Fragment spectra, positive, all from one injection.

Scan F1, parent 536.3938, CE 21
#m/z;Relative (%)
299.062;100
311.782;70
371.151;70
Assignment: Best ion formula, uncertain: C31H54NO6+. This ion alone may not settle the call. RT = 27.5 min

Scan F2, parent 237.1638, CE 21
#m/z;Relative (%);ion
63.929;2;
78.872;1;
130.865;1;
131.085;39;C10H11+ (loss of C8H10)
219.211;1;
222.140;3;
228.187;1;
237.164;100;C18H21+ precursor
Assignment: The ion is C18H21+. A better scan would help confirm this. (p = 0.96). RT = 27.5 min.
Candidates, with the chance of each: 7% 1,1-bis(3,5-dimethylphenyl)ethanol, Cc1cc(C)cc(C(C)(O)c2cc(C)cc(C)c2)c1 as [M+H-H2O]+ | 3% 1-[1-(3,5-dimethylphenyl)ethenyl]-3,5-dimethylbenzene, C=C(c1cc(C)cc(C)c1)c1cc(C)cc(C)c1 as [M+H]+ | 90% other

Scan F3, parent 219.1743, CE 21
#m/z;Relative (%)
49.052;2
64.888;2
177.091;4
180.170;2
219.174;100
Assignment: Best ion formula, uncertain: C15H23O+. Possibly formed in the source. RT = 27.8 min

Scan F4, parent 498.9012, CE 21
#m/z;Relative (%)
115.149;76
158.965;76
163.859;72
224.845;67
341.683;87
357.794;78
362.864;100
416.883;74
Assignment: Likely inorganic or metal-containing ion. (p = 0.65). RT = 28.1 min

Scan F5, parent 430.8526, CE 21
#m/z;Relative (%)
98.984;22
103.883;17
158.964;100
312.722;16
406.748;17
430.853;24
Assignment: Likely inorganic or metal-containing ion. (p = 0.65) The spectrum may be mixed. RT = 28.3 min

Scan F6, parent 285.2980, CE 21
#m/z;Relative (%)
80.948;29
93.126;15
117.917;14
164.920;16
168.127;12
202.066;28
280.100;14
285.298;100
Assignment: Best ion formula, uncertain: C18H38NO+. What was isolated is the M+1 isotope of that ion. The spectrum may be mixed. RT = 28.5 min

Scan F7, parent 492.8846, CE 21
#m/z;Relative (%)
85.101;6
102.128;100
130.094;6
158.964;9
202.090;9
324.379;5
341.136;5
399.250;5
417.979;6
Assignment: Formula: undetermined. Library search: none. The spectrum may be mixed. RT = 28.7 min

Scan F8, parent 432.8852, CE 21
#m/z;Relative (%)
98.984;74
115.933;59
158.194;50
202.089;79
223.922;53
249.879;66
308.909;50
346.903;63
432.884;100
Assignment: Likely inorganic or metal-containing ion. (p = 0.65). RT = 28.7 min

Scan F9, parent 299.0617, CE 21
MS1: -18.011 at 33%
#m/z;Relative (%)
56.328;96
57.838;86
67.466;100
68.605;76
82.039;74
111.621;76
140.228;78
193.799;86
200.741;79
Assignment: Best ion formula, uncertain: C20H12OP+. Possibly formed in the source. Some main peaks are unassigned, so the spectrum may be mixed. RT = 28.9 min

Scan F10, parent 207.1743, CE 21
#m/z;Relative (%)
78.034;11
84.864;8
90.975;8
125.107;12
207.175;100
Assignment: Best ion formula, uncertain: C14H23O+. RT = 28.9 min

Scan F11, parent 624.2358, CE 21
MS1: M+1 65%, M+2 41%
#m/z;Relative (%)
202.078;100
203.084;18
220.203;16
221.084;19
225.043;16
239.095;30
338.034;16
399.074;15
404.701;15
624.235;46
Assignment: Formula: undetermined. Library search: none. RT = 29.4 min

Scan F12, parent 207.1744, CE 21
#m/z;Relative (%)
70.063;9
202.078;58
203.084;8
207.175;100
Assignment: Best ion formula, uncertain: C14H23O+. The spectrum may be mixed. RT = 29.6 min

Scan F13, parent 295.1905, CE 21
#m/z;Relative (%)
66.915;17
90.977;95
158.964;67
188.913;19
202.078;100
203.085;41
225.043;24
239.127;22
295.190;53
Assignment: Best ion formula, uncertain: C17H27O4+. This ion alone may not settle the call. Some main peaks are unassigned, so the spectrum may be mixed. The spectrum may be mixed. RT = 30.0 min

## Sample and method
Sample origin: Homo sapiens; human cytomegalovirus
Acquired on: Thermo Orbitrap Exploris 240
Strain: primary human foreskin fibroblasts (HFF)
Method: positive mode, reversed phase C18
Material: cultured primary fibroblast cells
Time: 72 hours post infection
Dose: 100 ug/mL
Treatment: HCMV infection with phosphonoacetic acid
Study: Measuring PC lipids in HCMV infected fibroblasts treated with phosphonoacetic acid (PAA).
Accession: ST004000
